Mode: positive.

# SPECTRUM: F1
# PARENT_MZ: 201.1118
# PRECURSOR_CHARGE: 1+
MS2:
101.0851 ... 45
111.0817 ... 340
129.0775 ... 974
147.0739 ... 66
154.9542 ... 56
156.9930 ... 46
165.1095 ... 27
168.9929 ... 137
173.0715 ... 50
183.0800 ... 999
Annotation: Ion formula probably C10H17O4+. This scan alone may not settle the call. Much of the strong signal is not assigned to this ion. tR 1.2 min.

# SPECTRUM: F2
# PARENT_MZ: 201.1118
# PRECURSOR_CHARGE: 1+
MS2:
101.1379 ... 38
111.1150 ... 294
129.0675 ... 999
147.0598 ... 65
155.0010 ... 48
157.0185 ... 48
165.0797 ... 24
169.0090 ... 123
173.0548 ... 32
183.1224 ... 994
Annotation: Ion formula probably C10H17O4+. This scan alone may not settle the call. Much of the strong signal is not assigned to this ion. tR 1.2 min.

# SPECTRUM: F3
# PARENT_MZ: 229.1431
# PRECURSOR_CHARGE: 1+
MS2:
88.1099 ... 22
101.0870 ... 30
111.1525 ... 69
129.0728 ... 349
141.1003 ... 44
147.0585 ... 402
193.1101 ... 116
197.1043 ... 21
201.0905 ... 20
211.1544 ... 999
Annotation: Composition C12H21O4+; not identified further. This scan alone may not settle the call. Much of the strong signal is not assigned to this ion. tR 1.2 min.

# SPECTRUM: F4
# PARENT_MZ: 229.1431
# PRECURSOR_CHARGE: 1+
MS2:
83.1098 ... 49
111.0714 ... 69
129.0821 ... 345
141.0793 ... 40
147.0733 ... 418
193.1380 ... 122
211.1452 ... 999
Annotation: Ion formula probably C12H21O4+. This scan alone may not settle the call. Much of the strong signal is not assigned to this ion. tR 1.2 min.

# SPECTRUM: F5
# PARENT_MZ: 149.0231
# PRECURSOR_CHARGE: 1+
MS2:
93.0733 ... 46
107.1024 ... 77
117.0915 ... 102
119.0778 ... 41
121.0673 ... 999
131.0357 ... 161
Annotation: Ion formula probably C8H5O3+. This scan alone may not settle the call. Much of the strong signal is not assigned to this ion. tR 1.2 min.

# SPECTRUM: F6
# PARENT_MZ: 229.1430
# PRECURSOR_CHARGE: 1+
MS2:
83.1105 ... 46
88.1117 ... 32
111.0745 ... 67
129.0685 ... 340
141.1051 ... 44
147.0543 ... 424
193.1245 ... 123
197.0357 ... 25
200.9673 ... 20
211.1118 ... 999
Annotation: Composition C12H21O4+; not identified further. This scan alone may not settle the call. Much of the strong signal is not assigned to this ion. tR 1.2 min.

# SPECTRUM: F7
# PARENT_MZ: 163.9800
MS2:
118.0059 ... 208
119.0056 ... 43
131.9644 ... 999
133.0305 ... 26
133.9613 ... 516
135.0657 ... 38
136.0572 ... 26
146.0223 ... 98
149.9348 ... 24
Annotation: Likely inorganic or metal-containing ion. This scan alone may not settle the call. tR 1.2 min.

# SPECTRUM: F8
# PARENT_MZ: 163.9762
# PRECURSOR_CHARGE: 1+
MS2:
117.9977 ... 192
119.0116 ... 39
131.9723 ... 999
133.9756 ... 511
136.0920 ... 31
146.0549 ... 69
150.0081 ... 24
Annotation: Likely inorganic or metal-containing ion. This scan alone may not settle the call. tR 1.2 min.

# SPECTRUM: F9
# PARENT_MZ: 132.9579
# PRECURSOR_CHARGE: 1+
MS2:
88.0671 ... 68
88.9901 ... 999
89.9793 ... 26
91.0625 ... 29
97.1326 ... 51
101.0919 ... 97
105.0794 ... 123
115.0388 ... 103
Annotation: Likely inorganic or metal-containing ion. This scan alone may not settle the call. tR 1.2 min.

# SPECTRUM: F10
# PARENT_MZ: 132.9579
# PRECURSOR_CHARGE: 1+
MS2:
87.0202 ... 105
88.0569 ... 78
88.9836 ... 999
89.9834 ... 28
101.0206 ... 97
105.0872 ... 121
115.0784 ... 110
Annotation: Likely inorganic or metal-containing ion. This scan alone may not settle the call. tR 1.2 min.

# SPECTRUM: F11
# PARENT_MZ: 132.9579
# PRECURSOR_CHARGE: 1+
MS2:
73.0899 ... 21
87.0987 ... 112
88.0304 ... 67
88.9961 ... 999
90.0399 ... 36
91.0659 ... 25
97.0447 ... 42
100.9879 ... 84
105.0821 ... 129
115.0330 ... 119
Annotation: Likely inorganic or metal-containing ion. This scan alone may not settle the call. tR 1.2 min.

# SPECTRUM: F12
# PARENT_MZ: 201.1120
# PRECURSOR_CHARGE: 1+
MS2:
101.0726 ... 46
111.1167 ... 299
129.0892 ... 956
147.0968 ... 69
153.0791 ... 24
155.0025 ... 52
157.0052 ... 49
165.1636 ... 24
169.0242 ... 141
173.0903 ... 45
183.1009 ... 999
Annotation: Ion formula probably C10H17O4+. This scan alone may not settle the call. tR 1.2 min.
Peaks: 111.1167 C8H15+ (loss of C2H2O4) | 183.1009 C10H15O3+ (loss of H2O)

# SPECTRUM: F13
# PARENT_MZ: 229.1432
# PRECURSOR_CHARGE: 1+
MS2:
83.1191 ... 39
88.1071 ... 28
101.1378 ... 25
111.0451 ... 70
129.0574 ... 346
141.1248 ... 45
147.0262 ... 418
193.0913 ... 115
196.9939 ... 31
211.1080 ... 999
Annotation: Ion formula probably C12H21O4+. This scan alone may not settle the call. Much of the strong signal is not assigned to this ion. tR 1.2 min.

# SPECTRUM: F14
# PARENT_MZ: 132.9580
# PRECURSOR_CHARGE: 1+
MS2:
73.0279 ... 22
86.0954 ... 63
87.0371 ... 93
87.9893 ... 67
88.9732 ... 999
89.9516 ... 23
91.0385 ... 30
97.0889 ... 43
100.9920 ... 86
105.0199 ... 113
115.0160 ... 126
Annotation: Likely inorganic or metal-containing ion. This scan alone may not settle the call. tR 1.2 min.

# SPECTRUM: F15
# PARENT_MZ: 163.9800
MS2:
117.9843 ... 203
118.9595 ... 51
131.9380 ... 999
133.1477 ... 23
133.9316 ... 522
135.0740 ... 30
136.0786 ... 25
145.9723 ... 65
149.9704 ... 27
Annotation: Likely inorganic or metal-containing ion. tR 1.2 min.

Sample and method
Organism or sample type: Homo sapiens
Instrument: LTQ Orbitrap Velos (Thermo Scientific)
Preparation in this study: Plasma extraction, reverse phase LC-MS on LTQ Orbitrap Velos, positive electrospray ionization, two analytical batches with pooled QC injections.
Sample metadata: material: maternal plasma
Dataset: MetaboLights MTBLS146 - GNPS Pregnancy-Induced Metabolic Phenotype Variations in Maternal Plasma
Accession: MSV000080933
